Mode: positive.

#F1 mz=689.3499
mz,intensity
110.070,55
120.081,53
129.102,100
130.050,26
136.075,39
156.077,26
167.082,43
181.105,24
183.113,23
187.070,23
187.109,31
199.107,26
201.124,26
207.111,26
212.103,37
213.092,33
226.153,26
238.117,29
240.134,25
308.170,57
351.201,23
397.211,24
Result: By mass alone: 130.050 C5H8NO3+. Formula: undetermined. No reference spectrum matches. Retention time: 4.9 min.

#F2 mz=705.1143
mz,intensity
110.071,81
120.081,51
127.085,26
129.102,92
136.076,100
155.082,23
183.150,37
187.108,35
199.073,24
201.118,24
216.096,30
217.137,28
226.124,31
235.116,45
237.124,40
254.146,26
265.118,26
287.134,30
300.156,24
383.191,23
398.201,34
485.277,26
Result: Formula: undetermined. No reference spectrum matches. Retention time: 4.9 min.

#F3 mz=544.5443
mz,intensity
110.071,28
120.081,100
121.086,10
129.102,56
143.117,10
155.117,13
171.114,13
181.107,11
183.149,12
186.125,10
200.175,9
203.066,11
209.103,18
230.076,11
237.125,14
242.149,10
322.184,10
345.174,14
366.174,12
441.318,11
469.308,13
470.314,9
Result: Best ion formula, uncertain: C37H70NO+. Some main peaks are unassigned, so the spectrum may be mixed. Retention time: 4.9 min.

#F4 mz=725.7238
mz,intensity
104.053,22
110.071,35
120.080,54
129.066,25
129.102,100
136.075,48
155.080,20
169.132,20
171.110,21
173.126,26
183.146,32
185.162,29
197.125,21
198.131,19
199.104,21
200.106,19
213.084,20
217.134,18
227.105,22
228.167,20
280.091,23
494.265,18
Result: By mass alone: 110.071 C5H8N3+. Formula: undetermined. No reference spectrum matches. Retention time: 5.0 min.

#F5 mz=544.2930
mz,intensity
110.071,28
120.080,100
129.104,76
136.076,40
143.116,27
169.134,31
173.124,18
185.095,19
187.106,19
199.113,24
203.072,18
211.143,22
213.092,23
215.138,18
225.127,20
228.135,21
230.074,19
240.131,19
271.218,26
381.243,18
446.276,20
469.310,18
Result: By mass alone: 169.134 C9H17N2O+. Formula: undetermined. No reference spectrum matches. Retention time: 5.0 min.

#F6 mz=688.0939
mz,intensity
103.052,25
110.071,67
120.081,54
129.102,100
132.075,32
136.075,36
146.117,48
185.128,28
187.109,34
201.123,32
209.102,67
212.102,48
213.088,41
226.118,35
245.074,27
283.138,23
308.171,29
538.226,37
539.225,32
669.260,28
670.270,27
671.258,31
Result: Formula: undetermined. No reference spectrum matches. Retention time: 5.0 min.

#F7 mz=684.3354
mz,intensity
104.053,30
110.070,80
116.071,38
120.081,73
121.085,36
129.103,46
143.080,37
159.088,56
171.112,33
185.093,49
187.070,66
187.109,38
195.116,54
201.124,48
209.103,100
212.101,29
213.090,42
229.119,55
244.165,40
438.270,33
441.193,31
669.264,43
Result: By mass alone: 116.071 C5H10NO2+. Formula: undetermined. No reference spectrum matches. Retention time: 5.0 min.

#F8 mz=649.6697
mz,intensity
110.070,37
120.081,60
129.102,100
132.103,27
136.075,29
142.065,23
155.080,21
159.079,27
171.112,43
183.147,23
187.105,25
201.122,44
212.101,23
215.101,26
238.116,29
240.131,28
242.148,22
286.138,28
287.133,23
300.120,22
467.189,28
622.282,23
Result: By mass alone: 142.065 C10H8N+, 132.103 C6H14NO2+. Formula: undetermined. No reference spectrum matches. Retention time: 5.1 min.

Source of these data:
Organism: Homo sapiens
Instrument: maXis
Material: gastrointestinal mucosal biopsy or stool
Method: aqueous extract, maXis
Data set: Human dataset
Accession: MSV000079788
